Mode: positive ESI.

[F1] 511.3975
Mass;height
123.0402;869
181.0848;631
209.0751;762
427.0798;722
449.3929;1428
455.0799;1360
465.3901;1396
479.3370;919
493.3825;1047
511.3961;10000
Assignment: Ion formula probably C30H55O6+. tR 319 s.

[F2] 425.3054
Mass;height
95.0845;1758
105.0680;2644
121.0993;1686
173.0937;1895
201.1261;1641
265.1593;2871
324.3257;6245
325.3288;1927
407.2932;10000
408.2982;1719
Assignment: Ion formula probably C28H41O3+. tR 321 s.
Fragment ions: 407.2932 = C28H39O2+; 201.1261 = C14H17O+; 121.0993 = C9H13+; 95.0845 = C7H11+

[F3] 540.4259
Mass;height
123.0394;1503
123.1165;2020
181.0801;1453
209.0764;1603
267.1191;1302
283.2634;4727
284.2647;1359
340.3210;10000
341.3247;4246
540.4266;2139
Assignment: Ion formula probably C31H58NO6+. A better scan would help confirm this. tR 321 s.

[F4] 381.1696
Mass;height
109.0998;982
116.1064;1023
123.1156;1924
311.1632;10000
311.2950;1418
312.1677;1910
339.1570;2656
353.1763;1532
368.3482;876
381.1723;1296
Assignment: Likely formula C23H24O5 ([M+H]+, ion C23H25O5+). tR 326 s.
Structure candidates for C23H24O5 [M+H]+, most likely first: 0.34 rotiorin, CCC(C)C=C(C)C=CC1=CC2=CC3=C(C(C)=O)C(=O)OC3(C)C(=O)C2=CO1; 0.20 CCC(C)C=C(C)C=CC1=CC2=CC(=O)C3(C)OC(=O)C(C(C)=O)=C3C2=CO1; 0.46 not listed
Fragment ions: 339.1570 = C21H23O4+; 311.1632 = C20H23O3+; 123.1156 = C9H15+; 109.0998 = C8H13+

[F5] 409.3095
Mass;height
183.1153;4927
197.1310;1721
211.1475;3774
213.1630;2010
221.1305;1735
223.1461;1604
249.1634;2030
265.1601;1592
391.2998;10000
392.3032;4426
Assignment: Ion formula probably C28H41O2+. tR 332 s.
Structure candidates for C28H40O2 [M+H]+, most likely first: 0.21 Ganodermaside B, CC(C)C(C)C=CC(C)C1CC(O)C2=C3C=CC4=CC(=O)CCC4(C)C3CCC21C; 0.15 gymnasterone C, CC(C)C(C)C=CC(C)C1CC(=O)C2=C3C=CC4=CC(O)CCC4(C)C3CCC21C; 0.64 not listed
Fragment ions: 249.1634 = C19H21+; 223.1461 = C17H19+; 221.1305 = C17H17+; 213.1630 = C16H21+; 211.1475 = C16H19+; 197.1310 = C15H17+; 183.1153 = C14H15+

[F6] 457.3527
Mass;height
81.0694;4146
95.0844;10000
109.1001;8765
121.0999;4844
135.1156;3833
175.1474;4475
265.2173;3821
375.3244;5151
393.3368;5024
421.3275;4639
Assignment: Mass differences fit CH2O2 + H2O to 393.3368. Ranked ion formulas (unconfirmed): C26H49O6+, score 0.80; C27H45N4O2+, score 0.14. If right, neutral C26H48O6, [M+H]+. Assuming C26H49O6+: main product ions: 421.3275 C26H45O4+, 375.3244 C25H43O2+, 175.1474 C13H19+, 135.1156 C10H15+, 121.0999 C9H13+, 109.1001 C8H13+, 95.0844 C7H11+, 81.0694 C6H9+. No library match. tR 333 s.

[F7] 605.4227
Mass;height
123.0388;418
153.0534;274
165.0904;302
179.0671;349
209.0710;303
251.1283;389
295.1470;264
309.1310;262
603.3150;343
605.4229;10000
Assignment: Ion formula probably C30H62NaO10+. Another ion of the same compound would help confirm this. tR 335 s.

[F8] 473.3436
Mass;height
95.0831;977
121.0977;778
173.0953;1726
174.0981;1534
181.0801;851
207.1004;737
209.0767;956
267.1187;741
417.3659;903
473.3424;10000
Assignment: Ion formula probably C24H50NaO7+. Another ion of the same compound would help confirm this. tR 338 s.

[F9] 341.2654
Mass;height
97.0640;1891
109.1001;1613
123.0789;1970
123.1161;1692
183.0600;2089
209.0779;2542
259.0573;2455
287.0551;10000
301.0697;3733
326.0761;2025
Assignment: Ion formula probably C20H37O4+. A better scan would help confirm this. Much of the strong signal is not assigned to this ion. tR 340 s.

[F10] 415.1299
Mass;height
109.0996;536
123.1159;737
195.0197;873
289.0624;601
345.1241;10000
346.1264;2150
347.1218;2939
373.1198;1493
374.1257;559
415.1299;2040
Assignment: Likely formula C23H23ClO5 ([M+H]+, ion C23H24ClO5+). tR 341 s.
Structure candidates for C23H23ClO5 [M+H]+, most likely first: 0.35 Rubrorotiorin, CCC(C)C=C(C)C=CC1=CC2=C(Cl)C(=O)C3(C)OC(=O)C(C(C)=O)=C3C2=CO1; 0.16 CCC(C)C=C(C)C=CC1=CC2=C(Cl)C3=C(C(C)=O)C(=O)OC3(C)C(=O)C2=CO1; 0.49 not listed
Fragment ions: 415.1299 = precursor; 373.1198 = C21H22ClO4+; 345.1241 = C20H22ClO3+; 289.0624 = C16H14ClO3+; 195.0197 = C10H8ClO2+; 123.1159 = C9H15+; 109.0996 = C8H13+

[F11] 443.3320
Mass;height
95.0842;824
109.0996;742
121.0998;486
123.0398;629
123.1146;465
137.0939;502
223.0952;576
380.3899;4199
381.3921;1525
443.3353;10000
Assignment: By mass alone: 121.0998 C9H13+, 109.0996 C8H13+, 95.0842 C7H11+. Formula: undetermined. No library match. tR 351 s.

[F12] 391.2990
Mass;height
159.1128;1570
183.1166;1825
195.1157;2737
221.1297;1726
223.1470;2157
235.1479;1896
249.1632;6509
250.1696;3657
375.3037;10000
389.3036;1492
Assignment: Ion formula probably C28H39O+. tR 351 s.
Fragment ions: 250.1696 = C19H22+•; 249.1632 = C19H21+; 235.1479 = C18H19+; 223.1470 = C17H19+; 221.1297 = C17H17+; 195.1157 = C15H15+; 183.1166 = C14H15+

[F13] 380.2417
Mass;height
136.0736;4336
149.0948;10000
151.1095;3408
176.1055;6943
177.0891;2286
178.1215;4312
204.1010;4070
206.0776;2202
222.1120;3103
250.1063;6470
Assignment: Likely formula C21H33NO5 ([M+H]+, ion C21H34NO5+). tR 352 s.
Fragment ions: 250.1063 = C13H16NO4+; 222.1120 = C12H16NO3+; 204.1010 = C12H14NO2+; 178.1215 = C11H16NO+; 177.0891 = C11H13O2+; 176.1055 = C11H14NO+; 149.0948 = C10H13O+

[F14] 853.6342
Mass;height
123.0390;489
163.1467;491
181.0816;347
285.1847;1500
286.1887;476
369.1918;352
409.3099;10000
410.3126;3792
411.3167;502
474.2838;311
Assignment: Ion formula probably C56H85O6+. Another ion of the same compound would help confirm this. tR 356 s.
Fragment ions: 409.3099 = C28H41O2+; 285.1847 = C19H25O2+; 163.1467 = C12H19+

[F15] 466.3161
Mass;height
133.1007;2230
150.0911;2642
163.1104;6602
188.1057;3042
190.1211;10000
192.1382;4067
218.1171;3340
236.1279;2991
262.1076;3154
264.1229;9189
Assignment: Ion formula probably C26H44NO6+. A better scan would help confirm this. tR 360 s.
Fragment ions: 264.1229 = C14H18NO4+; 236.1279 = C13H18NO3+; 218.1171 = C13H16NO2+; 192.1382 = C12H18NO+; 190.1211 = C12H16NO+; 188.1057 = C12H14NO+; 163.1104 = C11H15O+; 150.0911 = C9H12NO+; 133.1007 = C10H13+

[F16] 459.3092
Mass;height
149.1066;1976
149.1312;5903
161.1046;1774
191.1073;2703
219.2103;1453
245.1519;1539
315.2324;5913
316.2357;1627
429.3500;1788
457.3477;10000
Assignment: Likely formula C28H42O5 ([M+H]+, ion C28H43O5+). tR 360 s.

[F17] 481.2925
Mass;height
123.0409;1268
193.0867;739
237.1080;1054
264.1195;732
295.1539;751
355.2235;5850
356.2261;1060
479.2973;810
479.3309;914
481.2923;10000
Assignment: Ion formula probably C28H42NaO5+. A better scan would help confirm this. tR 361 s.
Structure candidates for C28H42O5 [M+Na]+, most likely first: 0.26 Chaxine B, CC(C)C(C)C=CC(C)C1CCC2C(=CC(=O)OC3(C)CCC(O)CC3=O)C(=O)CCC21C; 0.74 not listed
Fragment ions: 481.2923 = precursor; 295.1539 = C16H23O5+; 237.1080 = C11H18NaO4+

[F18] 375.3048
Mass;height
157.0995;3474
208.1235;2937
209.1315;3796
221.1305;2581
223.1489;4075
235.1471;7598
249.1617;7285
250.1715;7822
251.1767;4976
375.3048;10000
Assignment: Ion formula probably C28H39+. A better scan would help confirm this. tR 362 s.
Fragment ions: 375.3048 = precursor; 251.1767 = C19H23+; 250.1715 = C19H22+•; 249.1617 = C19H21+; 235.1471 = C18H19+; 221.1305 = C17H17+; 209.1315 = C16H17+; 208.1235 = C16H16+•; 157.0995 = C12H13+

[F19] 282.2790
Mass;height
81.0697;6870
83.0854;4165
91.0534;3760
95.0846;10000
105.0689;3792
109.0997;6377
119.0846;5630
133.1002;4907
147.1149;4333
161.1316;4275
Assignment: The ion is C18H36NO+. A better scan would help confirm this. tR 362 s.
Fragment ions: 147.1149 = C11H15+; 133.1002 = C10H13+; 119.0846 = C9H11+; 109.0997 = C8H13+; 105.0689 = C8H9+; 95.0846 = C7H11+; 91.0534 = C7H7+; 83.0854 = C6H11+; 81.0697 = C6H9+

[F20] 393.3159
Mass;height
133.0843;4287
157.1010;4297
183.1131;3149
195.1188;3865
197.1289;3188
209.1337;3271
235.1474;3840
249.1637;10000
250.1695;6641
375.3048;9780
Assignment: Ion formula probably C28H41O+. A better scan would help confirm this. tR 362 s.

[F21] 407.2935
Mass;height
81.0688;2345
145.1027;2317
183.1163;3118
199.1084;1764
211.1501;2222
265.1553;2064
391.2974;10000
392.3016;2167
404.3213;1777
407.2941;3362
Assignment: Ion formula probably C28H39O2+. tR 364 s.

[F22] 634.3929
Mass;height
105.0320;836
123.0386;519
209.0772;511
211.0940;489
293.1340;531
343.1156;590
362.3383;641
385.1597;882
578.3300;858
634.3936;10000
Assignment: Mass differences fit C4H8 to 578.3300. Formula: undetermined. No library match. tR 364 s.

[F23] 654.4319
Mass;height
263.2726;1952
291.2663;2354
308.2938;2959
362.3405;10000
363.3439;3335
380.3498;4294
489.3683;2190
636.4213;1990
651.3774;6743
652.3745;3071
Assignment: Mass differences fit H2O to 636.4213. Formula: undetermined. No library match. tR 365 s.

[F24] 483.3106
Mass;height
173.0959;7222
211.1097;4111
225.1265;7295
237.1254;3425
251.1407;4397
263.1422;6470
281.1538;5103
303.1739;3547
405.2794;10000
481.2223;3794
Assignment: Ion formula probably C30H43O5+. tR 369 s.
Fragment ions: 263.1422 = C19H19O+; 251.1407 = C18H19O+; 237.1254 = C17H17O+; 225.1265 = C16H17O+; 211.1097 = C15H15O+; 173.0959 = C12H13O+

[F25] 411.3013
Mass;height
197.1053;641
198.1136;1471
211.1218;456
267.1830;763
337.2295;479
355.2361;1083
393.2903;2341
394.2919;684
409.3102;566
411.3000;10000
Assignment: Mass differences fit H2O to 393.2903, C4H8 to 355.2361. Formula: undetermined. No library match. tR 371 s.

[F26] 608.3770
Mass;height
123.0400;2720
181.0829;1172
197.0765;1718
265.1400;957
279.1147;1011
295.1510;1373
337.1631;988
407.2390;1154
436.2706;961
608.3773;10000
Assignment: Formula: undetermined. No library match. tR 371 s.

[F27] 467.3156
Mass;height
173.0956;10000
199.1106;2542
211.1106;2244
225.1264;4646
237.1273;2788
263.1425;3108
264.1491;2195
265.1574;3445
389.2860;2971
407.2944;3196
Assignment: Mass differences fit C2H4O2 to 407.2944. Formula: undetermined. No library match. tR 373 s.

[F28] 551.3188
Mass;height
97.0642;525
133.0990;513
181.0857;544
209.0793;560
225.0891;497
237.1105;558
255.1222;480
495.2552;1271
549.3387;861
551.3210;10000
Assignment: Mass differences fit C4H8 to 495.2552. Formula: undetermined. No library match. tR 373 s.

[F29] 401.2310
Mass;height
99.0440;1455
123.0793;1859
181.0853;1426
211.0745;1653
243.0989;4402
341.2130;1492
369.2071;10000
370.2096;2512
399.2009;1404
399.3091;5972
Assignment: Ion formula probably C24H33O5+. tR 374 s.

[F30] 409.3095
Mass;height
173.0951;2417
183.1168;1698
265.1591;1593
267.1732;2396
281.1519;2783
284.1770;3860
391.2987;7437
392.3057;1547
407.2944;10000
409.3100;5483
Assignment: Ion formula probably C28H41O2+. tR 377 s.
Fragment ions: 409.3100 = precursor; 392.3057 = C28H40O+•; 391.2987 = C28H39O+; 281.1519 = C19H21O2+; 267.1732 = C19H23O+; 173.0951 = C12H13O+

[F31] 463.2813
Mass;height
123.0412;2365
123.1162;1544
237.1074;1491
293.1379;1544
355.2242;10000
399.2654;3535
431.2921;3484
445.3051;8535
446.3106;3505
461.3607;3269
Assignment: Ion formula probably C28H40NaO4+. A better scan would help confirm this. tR 379 s.

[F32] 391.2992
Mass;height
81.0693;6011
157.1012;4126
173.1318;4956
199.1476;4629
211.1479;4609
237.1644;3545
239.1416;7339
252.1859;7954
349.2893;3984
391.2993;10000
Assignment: Ion formula probably C28H39O+. Another ion of the same compound would help confirm this. tR 382 s.
Fragment ions: 391.2993 = precursor; 252.1859 = C19H24+•; 239.1416 = C17H19O+; 211.1479 = C16H19+; 199.1476 = C15H19+; 173.1318 = C13H17+; 81.0693 = C6H9+

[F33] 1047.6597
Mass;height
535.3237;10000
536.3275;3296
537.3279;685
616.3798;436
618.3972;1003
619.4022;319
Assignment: Ion formula probably C56H96NaO16+. Another ion of the same compound would help confirm this. Much of the strong signal is not assigned to this ion. tR 385 s.

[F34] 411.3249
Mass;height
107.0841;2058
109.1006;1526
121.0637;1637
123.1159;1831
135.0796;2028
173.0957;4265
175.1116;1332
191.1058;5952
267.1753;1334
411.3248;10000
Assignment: Ion formula probably C28H43O2+. tR 390 s.
Fragment ions: 411.3248 = precursor; 191.1058 = C12H15O2+; 175.1116 = C12H15O+; 173.0957 = C12H13O+; 135.0796 = C9H11O+; 123.1159 = C9H15+; 121.0637 = C8H9O+; 109.1006 = C8H13+; 107.0841 = C8H11+

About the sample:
Species: Talaromyces pinophilus
MS platform: impact HD
Preparation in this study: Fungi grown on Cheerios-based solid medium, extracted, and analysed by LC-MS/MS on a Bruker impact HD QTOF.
Material: fungal culture extract
Medium: Cheerios-based medium
Data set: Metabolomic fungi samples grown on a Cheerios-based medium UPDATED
Tags: Metabolomic, fungi, Microbes, Cheerios
